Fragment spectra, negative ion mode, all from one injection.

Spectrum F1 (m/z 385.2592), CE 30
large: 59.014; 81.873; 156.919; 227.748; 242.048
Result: Best ion formula, uncertain: C21H37O6-. Much of the strong signal is not assigned to this ion. The spectrum may be mixed. Eluted at 2.8 min.

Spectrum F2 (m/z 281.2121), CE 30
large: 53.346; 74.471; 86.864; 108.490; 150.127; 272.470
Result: Best ion formula, uncertain: C17H29O3-. Another ion of the same compound would help confirm this. The spectrum may be mixed. Eluted at 2.6 min.

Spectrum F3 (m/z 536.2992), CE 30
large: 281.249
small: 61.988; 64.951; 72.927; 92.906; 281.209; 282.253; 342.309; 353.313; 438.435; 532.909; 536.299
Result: A weak lead: LPE 18:2, C23H44NO7P, [M+CH3COO]-. Another ion of the same compound would help confirm this. Eluted at 2.8 min.
Fragment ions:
  281.249 = C18H33O2-
  536.299 = precursor

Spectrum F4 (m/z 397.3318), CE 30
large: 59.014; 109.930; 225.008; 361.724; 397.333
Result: Best ion formula, uncertain: C24H45O4-. Much of the strong signal is not assigned to this ion. The spectrum may be mixed. Eluted at 2.7 min.

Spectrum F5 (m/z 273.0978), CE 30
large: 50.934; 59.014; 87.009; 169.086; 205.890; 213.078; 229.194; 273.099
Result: The ion is C12H17O7-. This scan alone may not settle the call. The spectrum may be mixed. Eluted at 2.6 min.

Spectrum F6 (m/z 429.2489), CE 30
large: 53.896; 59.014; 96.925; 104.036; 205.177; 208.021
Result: Best ion formula, uncertain: C22H37O8-. This scan alone may not settle the call. Much of the strong signal is not assigned to this ion. The spectrum may be mixed. Eluted at 2.6 min.

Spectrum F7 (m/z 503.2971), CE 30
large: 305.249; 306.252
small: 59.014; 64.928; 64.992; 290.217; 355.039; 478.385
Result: The ion is C25H45NO7P-. What was isolated is the M+1 isotope of that ion. Eluted at 2.8 min.

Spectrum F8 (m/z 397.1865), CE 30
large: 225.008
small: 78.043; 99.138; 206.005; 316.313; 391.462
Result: Best ion formula, uncertain: C20H29O8-. Another ion of the same compound would help confirm this. Much of the strong signal is not assigned to this ion. The spectrum may be mixed. Eluted at 2.9 min.

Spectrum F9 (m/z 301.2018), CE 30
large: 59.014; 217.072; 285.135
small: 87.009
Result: The ion is C16H29O5-. This scan alone may not settle the call. The spectrum may be mixed. Eluted at 2.8 min.

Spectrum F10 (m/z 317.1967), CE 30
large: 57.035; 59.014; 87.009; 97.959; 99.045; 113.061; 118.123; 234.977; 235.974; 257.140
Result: Best ion formula, uncertain: C16H29O6-. The spectrum may be mixed. Eluted at 2.6 min.
Fragment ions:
  57.035 = C3H5O-
  59.014 = C2H3O2-
  87.009 = C3H3O3-
  99.045 = C5H7O2-
  113.061 = C6H9O2-
  257.140 = C13H21O5- loss of C3H8O

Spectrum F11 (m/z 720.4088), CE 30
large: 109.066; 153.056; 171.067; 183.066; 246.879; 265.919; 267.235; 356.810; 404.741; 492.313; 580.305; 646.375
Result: No confident match or formula. Eluted at 2.8 min.

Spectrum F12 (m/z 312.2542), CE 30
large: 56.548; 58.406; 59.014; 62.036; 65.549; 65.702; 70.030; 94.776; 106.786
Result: Best ion formula, uncertain: C18H34NO3-. Much of the strong signal is not assigned to this ion. Eluted at 2.8 min.

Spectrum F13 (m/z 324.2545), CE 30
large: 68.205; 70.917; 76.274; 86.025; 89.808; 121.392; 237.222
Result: Best ion formula, uncertain: C19H34NO3-. Much of the strong signal is not assigned to this ion. Eluted at 2.9 min.

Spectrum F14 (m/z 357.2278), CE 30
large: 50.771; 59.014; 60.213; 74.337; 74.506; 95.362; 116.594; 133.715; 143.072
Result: Best ion formula, uncertain: C19H33O6-. The spectrum may be mixed. Eluted at 2.7 min.

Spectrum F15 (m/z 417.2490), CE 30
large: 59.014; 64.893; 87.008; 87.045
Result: The ion is C21H37O8-. This scan alone may not settle the call. The spectrum may be mixed. Eluted at 2.7 min.
Fragment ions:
  59.014 = C2H3O2-
  87.008 = C3H3O3-
  87.045 = C4H7O2-

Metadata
Source: Caenorhabditis elegans
MS platform: Thermo Orbitrap ID-X Tribrid
Study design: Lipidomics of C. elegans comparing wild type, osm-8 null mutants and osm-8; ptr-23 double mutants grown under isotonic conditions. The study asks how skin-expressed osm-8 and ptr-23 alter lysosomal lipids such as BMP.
Time: day 1 adult
Method: negative mode lipidomics, C18
Medium: NGM plates with OP50, 51 mM NaCl
Genotype: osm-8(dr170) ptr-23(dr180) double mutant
Material: whole worms (day 1 adults)
Study: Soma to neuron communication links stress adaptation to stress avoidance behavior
